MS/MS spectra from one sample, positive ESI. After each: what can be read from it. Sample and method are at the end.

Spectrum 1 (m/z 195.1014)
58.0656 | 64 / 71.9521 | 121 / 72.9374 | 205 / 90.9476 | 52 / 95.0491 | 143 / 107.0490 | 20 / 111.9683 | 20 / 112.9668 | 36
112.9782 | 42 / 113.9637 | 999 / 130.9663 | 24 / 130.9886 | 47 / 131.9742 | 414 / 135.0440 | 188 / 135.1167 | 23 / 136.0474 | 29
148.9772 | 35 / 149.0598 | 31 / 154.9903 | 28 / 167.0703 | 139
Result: Ion C11H15O3+, likely [M+H]+ of C11H14O3; structure open. Some main peaks are unassigned, so the spectrum may be mixed. Eluted at 335 s.

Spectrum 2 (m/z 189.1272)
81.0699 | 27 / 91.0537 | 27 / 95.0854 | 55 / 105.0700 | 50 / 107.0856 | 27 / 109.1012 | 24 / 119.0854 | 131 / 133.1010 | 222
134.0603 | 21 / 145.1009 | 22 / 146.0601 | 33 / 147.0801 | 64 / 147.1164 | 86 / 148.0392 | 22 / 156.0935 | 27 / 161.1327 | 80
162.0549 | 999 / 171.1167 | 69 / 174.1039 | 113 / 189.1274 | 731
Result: The ion is C13H17O+. Eluted at 335 s.

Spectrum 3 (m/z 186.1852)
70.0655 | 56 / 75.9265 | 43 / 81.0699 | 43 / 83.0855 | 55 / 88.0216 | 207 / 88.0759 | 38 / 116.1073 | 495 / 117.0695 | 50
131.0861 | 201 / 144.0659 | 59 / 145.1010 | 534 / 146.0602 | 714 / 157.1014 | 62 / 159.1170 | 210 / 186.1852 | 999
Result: The ion is C11H24NO+. This scan alone may not settle the call. Some main peaks are unassigned, so the spectrum may be mixed. Eluted at 335 s.

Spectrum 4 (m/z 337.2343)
67.0545 | 20 <C5H7+> / 79.0544 | 28 <C6H7+> / 81.0700 | 77 <C6H9+> / 93.0700 | 19 <C7H9+> / 95.0855 | 32 <C7H11+> / 105.0703 | 19 <C8H9+> / 107.0854 | 32 <C8H11+> / 109.1011 | 60 <C8H13+>
119.0858 | 27 <C9H11+> / 121.1017 | 71 <C9H13+> / 133.1012 | 34 <C10H13+> / 145.1007 | 27 <C11H13+> / 147.1170 | 33 <C11H15+> / 149.0963 | 21 <C10H13O+> / 157.1013 | 38 <C12H13+> / 159.1167 | 106 <C12H15+>
173.1321 | 37 <C13H17+> / 199.1476 | 33 / 209.1327 | 115 / 211.1480 | 25 / 213.1636 | 125 / 223.1491 | 36 / 227.1433 | 86 / 227.1797 | 102 <C17H23+>
229.1578 | 19 / 279.2109 | 65 / 319.2413 | 167 / 337.2381 | 999 <C20H33O4+ (precursor)>
Result: Best ion formula, uncertain: C20H33O4+. (p = 0.71). Eluted at 336 s.

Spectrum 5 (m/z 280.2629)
55.0548 | 143 <C4H7+> / 67.0545 | 719 <C5H7+> / 69.0703 | 217 <C5H9+> / 71.0859 | 63 <C5H11+> / 79.0543 | 161 <C6H7+> / 81.0700 | 999 <C6H9+> / 82.0734 | 160 / 83.0856 | 163 <C6H11+>
85.0647 | 65 <C5H9O+> / 91.0544 | 94 <C7H7+> / 93.0698 | 175 <C7H9+> / 95.0856 | 944 <C7H11+> / 96.0887 | 145 / 97.1013 | 88 <C7H13+> / 105.0698 | 63 <C8H9+> / 107.0855 | 196 <C8H11+>
109.1014 | 393 <C8H13+> / 119.0855 | 145 <C9H11+> / 121.1011 | 259 <C9H13+> / 123.1166 | 273 <C9H15+> / 131.0857 | 93 <C10H11+> / 135.1167 | 163 <C10H15+> / 137.1324 | 64 <C10H17+> / 145.1010 | 61 <C11H13+>
147.1167 | 70 <C11H15+> / 218.1508 | 87 / 227.1555 | 91 / 280.2632 | 587 <C18H34NO+ (precursor)>
Result: Best ion formula, uncertain: C18H34NO+. (p = 0.74). Eluted at 337 s.

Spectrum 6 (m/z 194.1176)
58.0656 | 190 <C3H8N+> / 67.0546 | 15 / 70.9419 | 38 / 71.9522 | 155 / 81.0698 | 41 <C6H9+> / 93.0698 | 49 <C7H9+> / 95.0491 | 68 <C6H7O+ loss of C5H9NO> / 95.0854 | 21
107.0490 | 43 <C7H7O+ loss of C4H9NO> / 107.0855 | 36 <C8H11+ loss of C3H5NO2> / 109.1011 | 14 / 111.9683 | 196 / 112.9665 | 17 / 112.9782 | 59 / 119.0856 | 16 / 129.9790 | 89
130.9664 | 17 / 130.9886 | 72 / 133.1014 | 39 <C10H13+ loss of CH3NO2> / 135.0440 | 594 <C8H7O2+ loss of C3H9N> / 135.1165 | 40 <C10H15+ loss of CHNO2> / 136.0470 | 17 / 148.9770 | 42 / 149.0594 | 22
162.0182 | 14 / 167.0704 | 53 / 175.1481 | 13 / 194.1175 | 999 <C11H16NO2+ (precursor)>
Result: Ion C11H16NO2+, likely [M]+ of C11H16NO2; structure open. (p = 0.78). Eluted at 337 s.
Possible structures for C11H16NO2 [M]+ (probability): (4-carboxyphenyl)methyl-trimethylazanium, C[N+](C)(C)Cc1ccc(C(=O)O)cc1: 0.48 | (3-carboxyphenyl)methyl-trimethylazanium, C[N+](C)(C)Cc1cccc(C(=O)O)c1: 0.03 | none of these: 0.49

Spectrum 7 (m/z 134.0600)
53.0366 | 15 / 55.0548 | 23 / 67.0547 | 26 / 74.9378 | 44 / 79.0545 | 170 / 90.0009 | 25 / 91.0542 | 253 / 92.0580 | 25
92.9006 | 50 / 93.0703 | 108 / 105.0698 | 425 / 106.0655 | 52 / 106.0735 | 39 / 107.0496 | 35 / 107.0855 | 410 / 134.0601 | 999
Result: Ion C8H8NO+, likely [M+H]+ of C8H7NO; structure open. Eluted at 337 s.

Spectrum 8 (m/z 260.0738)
67.8878 | 28 / 71.0143 | 31 / 93.0699 | 50 <C7H9+> / 95.0857 | 35 / 105.0698 | 55 <C8H9+> / 107.0855 | 57 <C8H11+> / 119.0853 | 45 <C9H11+> / 121.1010 | 81
131.0851 | 42 <C10H11+> / 133.1014 | 37 / 145.1012 | 64 <C11H13+> / 147.1161 | 45 / 151.0453 | 28 / 159.0259 | 38 / 161.1319 | 38 / 167.9432 | 40
171.1177 | 34 / 173.1323 | 48 / 178.9839 | 32 / 185.1326 | 60 / 194.0599 | 67 <C13H8NO+ loss of CH6OS> / 195.0665 | 123 / 200.0526 | 45 <C12H10NS+ loss of C2H4O2> / 202.0319 | 56 <C11H8NOS+ loss of C3H6O>
218.1516 | 44 / 228.0478 | 999 <C13H10NOS+ loss of CH4O> / 229.0527 | 56
Result: Ion C14H14NO2S+, likely [M+H]+ of C14H13NO2S; structure open. (p = 0.89). Eluted at 338 s.

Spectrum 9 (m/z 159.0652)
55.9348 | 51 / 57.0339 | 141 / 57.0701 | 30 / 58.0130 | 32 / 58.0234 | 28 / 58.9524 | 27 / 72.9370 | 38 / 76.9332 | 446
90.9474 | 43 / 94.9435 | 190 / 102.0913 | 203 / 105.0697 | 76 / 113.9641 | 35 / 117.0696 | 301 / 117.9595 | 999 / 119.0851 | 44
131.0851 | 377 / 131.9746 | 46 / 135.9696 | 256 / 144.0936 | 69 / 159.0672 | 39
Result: Likely inorganic or metal-containing ion. This scan alone may not settle the call. (p = 0.78). Eluted at 339 s.

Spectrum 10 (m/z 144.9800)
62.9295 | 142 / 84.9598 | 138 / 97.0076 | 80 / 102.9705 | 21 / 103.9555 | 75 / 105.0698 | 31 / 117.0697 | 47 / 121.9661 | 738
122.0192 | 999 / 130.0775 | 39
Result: Likely inorganic or metal-containing ion. (p = 0.80). Eluted at 340 s.

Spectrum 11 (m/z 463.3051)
69.0702 | 21 / 81.0702 | 24 / 95.0854 | 26 / 99.0443 | 30 / 105.0701 | 25 / 107.0856 | 58 <C8H11+> / 109.1012 | 21 / 133.1014 | 49 <C10H13+>
145.1010 | 113 <C11H13+> / 147.1168 | 90 <C11H15+> / 157.1009 | 21 / 159.1171 | 113 <C12H15+> / 171.1174 | 27 / 173.1331 | 27 / 253.1948 | 358 <C19H25+> / 254.2010 | 21
271.2052 | 999 <C19H27O+> / 272.2085 | 101 / 289.2163 | 257 <C19H29O2+> / 427.2838 | 26 / 463.3092 | 128 <C27H43O6+ (precursor)>
Result: Ion C27H43O6+, likely [M+H]+ of C27H42O6; structure open. (p = 0.90). Eluted at 344 s.

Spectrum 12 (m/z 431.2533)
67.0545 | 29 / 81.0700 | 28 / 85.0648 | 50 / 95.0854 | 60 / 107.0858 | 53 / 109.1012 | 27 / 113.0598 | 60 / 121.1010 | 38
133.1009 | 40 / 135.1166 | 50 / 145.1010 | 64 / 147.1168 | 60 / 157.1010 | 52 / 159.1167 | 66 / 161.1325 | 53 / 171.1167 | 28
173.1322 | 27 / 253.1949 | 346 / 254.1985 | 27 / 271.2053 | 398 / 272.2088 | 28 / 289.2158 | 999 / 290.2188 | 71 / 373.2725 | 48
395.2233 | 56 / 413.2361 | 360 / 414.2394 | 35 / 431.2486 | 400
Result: Fragments with one fitting formula: 161.1325 C12H17+, 159.1167 C12H15+, 157.1010 C12H13+, 147.1168 C11H15+, 145.1010 C11H13+, 113.0598 C6H9O2+, 107.0858 C8H11+, 95.0854 C7H11+, 85.0648 C5H9O+. No confident formula. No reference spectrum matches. Eluted at 345 s.

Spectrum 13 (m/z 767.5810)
81.0700 | 66 <C6H9+> / 95.0855 | 65 <C7H11+> / 107.0855 | 49 <C8H11+> / 109.1011 | 48 <C8H13+> / 121.1011 | 46 <C9H13+> / 133.1012 | 42 <C10H13+> / 135.1167 | 77 <C10H15+> / 147.1167 | 57 <C11H15+>
149.1324 | 68 <C11H17+> / 161.1324 | 74 <C12H17+> / 163.1481 | 45 <C12H19+> / 175.1480 | 66 <C13H19+> / 181.1216 | 33 / 189.1636 | 50 <C14H21+> / 195.1377 | 58 <C12H19O2+> / 201.1634 | 43 <C15H21+>
203.1790 | 28 / 215.1794 | 104 <C16H23+> / 221.1538 | 63 <C14H21O2+> / 229.1950 | 53 <C17H25+> / 243.2104 | 56 <C18H27+> / 247.1692 | 56 <C16H23O2+> / 261.1848 | 34 / 275.2003 | 50 <C18H27O2+>
321.2570 | 69 <C24H33+> / 339.2682 | 152 <C24H35O+> / 357.2787 | 999 <C24H37O2+> / 358.2823 | 124
Result: [M+H]+ of C48H78O7; a weak lead is CC(CCC(=O)OC1CCC2(C)C(CCC3C2CC(O)C2(C)C(C(C)CCC(=O)O)CCC32)C1)C1CCC2C3CCC4CC(O)CCC4(C)C3CC(O)C12C or something close to it. Likely class: Steroids and steroid derivatives. (p = 0.51). Eluted at 347 s.

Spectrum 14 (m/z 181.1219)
56.9653 | 61 / 67.0545 | 63 <C5H7+> / 74.0966 | 46 / 79.0544 | 55 <C6H7+> / 81.0700 | 60 <C6H9+> / 93.0699 | 177 <C7H9+ loss of C4H8O2> / 105.0697 | 32 / 107.0854 | 97 <C8H11+ loss of C3H6O2>
116.9719 | 225 / 119.0855 | 92 <C9H11+ loss of C2H6O2> / 121.1011 | 999 <C9H13+ loss of C2H4O2> / 122.1048 | 45 / 135.1168 | 83 <C10H15+ loss of CH2O2> / 139.9879 | 70 / 140.0681 | 252 / 140.9511 | 31
145.1010 | 63 <C11H13+ loss of 2 H2O> / 148.9617 | 35 / 163.1117 | 217 <C11H15O+ loss of H2O> / 166.0773 | 24 / 181.1215 | 91 <C11H17O2+ (precursor)>
Result: Ion C11H17O2+, likely [M+H]+ of C11H16O2; structure open. (p = 0.89). Eluted at 347 s.

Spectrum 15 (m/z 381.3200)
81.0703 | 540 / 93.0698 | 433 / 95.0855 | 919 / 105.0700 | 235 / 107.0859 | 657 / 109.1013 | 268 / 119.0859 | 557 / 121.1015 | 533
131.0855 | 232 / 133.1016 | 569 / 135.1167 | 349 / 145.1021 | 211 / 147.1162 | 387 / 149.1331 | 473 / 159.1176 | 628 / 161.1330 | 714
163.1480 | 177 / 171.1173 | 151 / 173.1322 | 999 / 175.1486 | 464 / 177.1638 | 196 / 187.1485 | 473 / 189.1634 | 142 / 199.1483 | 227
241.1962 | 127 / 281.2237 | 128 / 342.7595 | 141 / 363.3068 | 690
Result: Fragments with one fitting formula: 173.1322 C13H17+, 171.1173 C13H15+, 163.1480 C12H19+, 161.1330 C12H17+, 147.1162 C11H15+, 135.1167 C10H15+, 133.1016 C10H13+, 131.0855 C10H11+, 121.1015 C9H13+, 119.0859 C9H11+, 109.1013 C8H13+, 107.0859 C8H11+, 105.0700 C8H9+, 95.0855 C7H11+, 93.0698 C7H9+, 81.0703 C6H9+. No confident formula. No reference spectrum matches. Eluted at 349 s.

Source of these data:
Sample origin: Mus musculus
Acquired on: Q Exactive
Latitude and longitude as deposited: 42.06 N, 87.67 W
Strain: C57BL/6N
Treatment: BBS (control)
Sleep: sleep deprivation
Material: stool
Method: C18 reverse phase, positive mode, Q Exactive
Extract: methanol-water (1:1)
Time: pre sleep deprivation
Data set: ONR Primary - Stool
Repository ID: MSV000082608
